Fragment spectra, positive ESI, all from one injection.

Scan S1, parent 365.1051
very strong (> 60 %): 203.052 [C6H12NaO6+] 365.106 [precursor]
strong (25–60 %): 185.043
medium (5–25 %): 194.009 200.075 204.980 222.020 232.940 261.000 363.088
Result: Ion formula C12H22NaO11+; adduct and structure open. A better scan would help confirm this. Eluted at 18 s.

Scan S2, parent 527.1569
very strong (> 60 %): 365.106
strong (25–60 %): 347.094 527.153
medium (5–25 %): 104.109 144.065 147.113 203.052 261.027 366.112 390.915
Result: Ion formula C18H32NaO16+; adduct and structure open. Eluted at 19 s.

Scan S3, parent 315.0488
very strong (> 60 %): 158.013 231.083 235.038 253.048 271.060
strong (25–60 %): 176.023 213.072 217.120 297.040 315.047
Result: Ion formula C16H11O7+; adduct and structure open. A better scan would help confirm this. Much of the strong signal is not assigned to this ion. Eluted at 24 s.

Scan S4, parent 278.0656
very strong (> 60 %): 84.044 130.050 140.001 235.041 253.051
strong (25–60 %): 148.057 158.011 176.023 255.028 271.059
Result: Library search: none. No confident formula. By mass alone: 130.050 C5H8NO3+, 84.044 C4H6NO+. Eluted at 28 s.

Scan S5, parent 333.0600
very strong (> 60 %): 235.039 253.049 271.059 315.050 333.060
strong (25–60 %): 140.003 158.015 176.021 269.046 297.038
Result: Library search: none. No confident formula. Precursor loses H2O to 315.050, 2 H2O to 297.038. Eluted at 30 s.

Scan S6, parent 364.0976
very strong (> 60 %): 123.054 [C6H7N2O+] 188.066 [C6H10N3O4+]
strong (25–60 %): 113.021 [C3H3N3O2+•] 126.029 [C4H4N3O2+] 144.039 [C4H6N3O3+]
medium (5–25 %): 101.023 [C4H5O3+] 110.064 136.065 143.116 170.055 [C6H8N3O3+]
Result: Tentative composition C12H18N3O10+. Eluted at 32 s.
Chance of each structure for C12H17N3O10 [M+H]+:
O=C(O)C1OC(OCCn2c([N+](=O)[O-])cnc2CO)C(O)C(O)C1O, p=0.40
something else, p=0.60

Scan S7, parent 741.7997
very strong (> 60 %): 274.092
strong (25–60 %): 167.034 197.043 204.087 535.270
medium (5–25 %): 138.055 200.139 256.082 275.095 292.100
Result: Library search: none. No confident formula. By mass alone: 138.055 C7H8NO2+. Eluted at 37 s.

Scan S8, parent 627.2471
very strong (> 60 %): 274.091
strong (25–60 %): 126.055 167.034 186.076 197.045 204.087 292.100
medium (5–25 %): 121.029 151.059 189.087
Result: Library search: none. No confident formula. By mass alone: 126.055 C6H8NO2+. Eluted at 43 s.

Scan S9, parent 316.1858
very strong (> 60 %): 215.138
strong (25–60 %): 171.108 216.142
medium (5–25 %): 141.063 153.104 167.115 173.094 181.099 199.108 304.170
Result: Tentative composition C14H26N3O5+. Much of the strong signal is not assigned to this ion. Eluted at 43 s.

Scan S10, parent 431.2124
very strong (> 60 %): 235.093 [C8H15N2O6+] 332.146 [C13H22N3O7+ loss of C5H9NO]
strong (25–60 %): 121.028 [C7H5O2+] 157.098 [C7H13N2O2+] 185.092 [C8H13N2O3+] 186.078 [C11H10N2O+•] 288.082 [C10H14N3O7+]
medium (5–25 %): 169.132 [C9H17N2O+] 197.129 [C10H17N2O2+] 236.097
Result: Tentative composition C18H31N4O8+. Eluted at 46 s.

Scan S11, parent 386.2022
very strong (> 60 %): 173.092 [C7H13N2O3+]
strong (25–60 %): 127.087 [C6H11N2O+] 141.100 186.121
medium (5–25 %): 142.107 152.069 [C6H8N4O+•] 169.096 [C8H13N2O2+] 184.073 187.109 [C11H13N3+•] 203.107 [C13H15O2+]
Result: Likely formula C16H27N5O6 ([M+H]+, ion C16H28N5O6+). A better scan would help confirm this. Eluted at 47 s.
Chance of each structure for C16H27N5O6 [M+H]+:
CC(C)C(NC(=O)C(N)CC(N)=O)C(=O)N1CCCC1C(=O)NCC(=O)O (in silico), p=0.15
something else, p=0.85

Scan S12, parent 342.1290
very strong (> 60 %): 116.071 [C5H10NO2+] 181.061 [C8H9N2O3+] 196.061
strong (25–60 %): 139.050 [C6H7N2O2+] 181.098 [C9H13N2O2+] 215.140
medium (5–25 %): 136.037 171.075 [C7H11N2O3+] 201.124 209.091 [C10H13N2O3+]
Result: Likely formula C14H19N3O7 ([M+H]+, ion C14H20N3O7+). A better scan would help confirm this. Eluted at 47 s.
Chance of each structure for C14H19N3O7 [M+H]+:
O=C(O)CC(NC(=O)C1CCC(=O)N1)C(=O)N1CCCC1C(=O)O (in silico), p=0.07
O=C1CCC(C(=O)NC(CC(=O)N2CCCC2C(=O)O)C(=O)O)N1 (in silico), p=0.03
something else, p=0.90

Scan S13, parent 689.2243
very strong (> 60 %): 172.071 348.103 [C24H14NO2+]
medium (5–25 %): 126.079 141.018 [C6H5O4+] 173.075 274.091 [C11H16NO7+] 349.104
weak (≤ 5 %): 128.045 159.030 350.107
Result: Tentative composition C25H41N2O20+. Likely class: Organooxygen compounds. A better scan would help confirm this. Eluted at 48 s.

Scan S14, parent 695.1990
very strong (> 60 %): 172.071 [C6H10N3O3+] 348.103 [C12H18N3O9+]
medium (5–25 %): 126.079 128.045 [C4H6N3O2+] 159.029 [C6H7O5+] 173.073 274.089 349.105 350.105
weak (≤ 5 %): 141.018 [C6H5O4+]
Result: Tentative composition C24H35N6O18+. Likely class: Organooxygen compounds. Eluted at 49 s.

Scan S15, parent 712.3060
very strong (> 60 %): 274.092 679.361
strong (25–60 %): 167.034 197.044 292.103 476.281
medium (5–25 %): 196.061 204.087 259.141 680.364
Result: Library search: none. No confident formula. Eluted at 51 s.

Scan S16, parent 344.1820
very strong (> 60 %): 181.097 [C9H13N2O2+]
strong (25–60 %): 116.069 187.107 [C8H15N2O3+] 209.090 215.138 [C10H19N2O3+]
medium (5–25 %): 84.044 [C4H6NO+] 102.052 171.077 [C7H11N2O3+] 196.059 [C9H10NO4+] 201.121
Result: Tentative composition C15H26N3O6+. A better scan would help confirm this. Eluted at 52 s.
Chance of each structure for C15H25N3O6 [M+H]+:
Glu-Val-Pro, CC(C)C(NC(=O)C(N)CCC(=O)O)C(=O)N1CCCC1C(=O)O, p=0.10
Asp-Ile-Pro, CCC(C)C(NC(=O)C(N)CC(=O)O)C(=O)N1CCCC1C(=O)O, p=0.03
something else, p=0.87

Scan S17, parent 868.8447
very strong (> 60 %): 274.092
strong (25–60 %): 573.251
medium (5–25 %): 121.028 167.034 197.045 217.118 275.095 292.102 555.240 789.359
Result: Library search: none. No confident formula. Eluted at 53 s.

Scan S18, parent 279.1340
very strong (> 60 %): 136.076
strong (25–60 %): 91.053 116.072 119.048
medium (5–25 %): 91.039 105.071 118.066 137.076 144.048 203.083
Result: Likely formula C14H18N2O4 ([M+H]+, ion C14H19N2O4+). Eluted at 55 s.

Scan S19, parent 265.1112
very strong (> 60 %): 122.071 [C6H8N3+] 144.047 [C6H10NOS+]
medium (5–25 %): 81.044 [C4H5N2+] 113.029 123.075 126.037 [C6H8NS+] 145.053
weak (≤ 5 %): 110.070 122.024 136.060
Result: Ion formula C12H17N4OS+; adduct and structure open. Likely class: Diazines. A better scan would help confirm this. Eluted at 57 s.

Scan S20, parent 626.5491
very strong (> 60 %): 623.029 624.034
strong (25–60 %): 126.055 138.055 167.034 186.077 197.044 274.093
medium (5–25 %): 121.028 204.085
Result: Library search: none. No confident formula. By mass alone: 138.055 C7H8NO2+, 126.055 C6H8NO2+. Eluted at 58 s.

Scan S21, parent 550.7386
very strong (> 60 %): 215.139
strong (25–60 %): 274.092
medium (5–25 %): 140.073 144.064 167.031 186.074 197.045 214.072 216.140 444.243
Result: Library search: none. No confident formula. By mass alone: 144.064 C6H10NO3+. Eluted at 59 s.

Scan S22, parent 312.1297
very strong (> 60 %): 180.088 [C7H10N5O+]
medium (5–25 %): 110.035 [C4H4N3O+] 153.036 181.090 213.123 [C10H17N2O3+ loss of C2HN3O2]
weak (≤ 5 %): 100.029 116.072 162.056 179.956 182.086
Result: [M+H]+ of C12H17N5O5, probably N2,N2-Dimethylguanosine, CN(C)c1nc2c(ncn2C2OC(CO)C(O)C2O)c(=O)[nH]1. Likely class: Purine nucleosides. Eluted at 61 s.
Chance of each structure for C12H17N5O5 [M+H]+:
N2,N2-Dimethylguanosine, CN(C)c1nc2c(ncn2C2OC(CO)C(O)C2O)c(=O)[nH]1, p=0.82
something else, p=0.18

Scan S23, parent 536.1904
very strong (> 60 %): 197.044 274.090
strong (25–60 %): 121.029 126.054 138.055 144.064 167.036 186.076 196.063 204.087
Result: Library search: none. No confident formula. By mass alone: 138.055 C7H8NO2+. Eluted at 62 s.

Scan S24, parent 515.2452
very strong (> 60 %): 186.123 [C8H16N3O2+] 302.134 [C12H20N3O6+]
strong (25–60 %): 141.102 [C7H13N2O+] 155.082 [C7H11N2O2+]
medium (5–25 %): 127.086 [C6H11N2O+] 128.094 169.097 [C8H13N2O2+] 205.082 303.137 327.165
Result: Likely formula C21H34N6O9 ([M+H]+, ion C21H35N6O9+). Likely class: Carboxylic acids and derivatives. A better scan would help confirm this. Eluted at 64 s.
Chance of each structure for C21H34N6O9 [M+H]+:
CC(C)C(NC(=O)C(N)CC(N)=O)C(=O)N1CCCC1C(=O)NCC(=O)NC(CCC(=O)O)C(=O)O (in silico), p=0.17
something else, p=0.83

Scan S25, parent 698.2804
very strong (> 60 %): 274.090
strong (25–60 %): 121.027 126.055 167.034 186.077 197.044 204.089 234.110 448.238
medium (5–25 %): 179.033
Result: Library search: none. No confident formula. By mass alone: 126.055 C6H8NO2+. Eluted at 64 s.

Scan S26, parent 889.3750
very strong (> 60 %): 204.087 [C8H14NO5+] 233.148
strong (25–60 %): 186.075 [C8H12NO4+] 274.091 [C11H16NO7+]
medium (5–25 %): 126.055 [C6H8NO2+] 144.065 [C6H10NO3+] 168.066 292.099 [C6H18N3O10+] 366.139 [C14H24NO10+] 436.228
Result: Tentative composition C35H61N4O22+. Eluted at 69 s.

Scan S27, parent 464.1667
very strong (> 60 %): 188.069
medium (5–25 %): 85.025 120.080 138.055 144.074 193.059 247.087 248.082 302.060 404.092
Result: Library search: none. No confident formula. By mass alone: 120.080 C8H10N+. Eluted at 77 s.

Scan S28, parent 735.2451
very strong (> 60 %): 324.137
strong (25–60 %): 307.110
medium (5–25 %): 106.065 [C7H8N+] 160.043 [C6H10NO2S+] 174.059 [C7H12NO2S+] 175.086 [C10H11N2O+] 189.069 279.115 325.139 368.126
Result: Tentative composition C32H43N6O10S2+. Likely class: Carboxylic acids and derivatives. Eluted at 89 s.
Chance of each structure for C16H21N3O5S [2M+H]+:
CC1(C)SC(C(NC(=O)C(N)c2ccccc2)C(=O)O)NC1C(=O)O, p=0.30
something else, p=0.70

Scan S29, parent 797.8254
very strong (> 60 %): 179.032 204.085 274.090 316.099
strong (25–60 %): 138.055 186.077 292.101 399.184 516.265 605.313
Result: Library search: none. No confident formula. By mass alone: 138.055 C7H8NO2+. Eluted at 98 s.

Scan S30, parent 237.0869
very strong (> 60 %): 120.044 [C7H6NO+]
medium (5–25 %): 92.050 [C6H6N+] 121.029 [C7H5O2+] 121.048 162.055 [C9H8NO2+ loss of C2H5NO2]
weak (≤ 5 %): 163.057
Result: [M+H]+ of C11H12N2O4, probably 2-[(4-acetamidobenzoyl)amino]acetic acid, CC(=O)Nc1ccc(C(=O)NCC(=O)O)cc1. Likely class: Benzene and substituted derivatives. Eluted at 98 s.
Chance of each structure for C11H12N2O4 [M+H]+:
2-[(4-acetamidobenzoyl)amino]acetic acid, CC(=O)Nc1ccc(C(=O)NCC(=O)O)cc1, p=0.75
something else, p=0.25

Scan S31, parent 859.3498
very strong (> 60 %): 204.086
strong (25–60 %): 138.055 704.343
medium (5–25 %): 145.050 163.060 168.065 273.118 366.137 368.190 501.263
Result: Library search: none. No confident formula. By mass alone: 138.055 C7H8NO2+. Eluted at 99 s.

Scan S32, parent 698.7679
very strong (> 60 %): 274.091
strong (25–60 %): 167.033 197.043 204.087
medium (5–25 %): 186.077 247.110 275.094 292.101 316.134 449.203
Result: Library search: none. No confident formula. Eluted at 100 s.

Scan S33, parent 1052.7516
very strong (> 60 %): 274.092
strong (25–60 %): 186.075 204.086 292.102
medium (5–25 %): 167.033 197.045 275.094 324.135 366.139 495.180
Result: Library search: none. No confident formula. Eluted at 100 s.

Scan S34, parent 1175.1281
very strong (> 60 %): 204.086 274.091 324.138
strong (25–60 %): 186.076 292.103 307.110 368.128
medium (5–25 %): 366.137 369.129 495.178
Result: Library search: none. No confident formula. Eluted at 101 s.

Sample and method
Organism or sample type: Mus musculus
Instrument: impact
Material: feces
Genotype: ApoE knockout
Title: ApoE-Knockout Mice Hypoxia Antibiotics
Tags: Fecal, Mouse, Hypoxia
MassIVE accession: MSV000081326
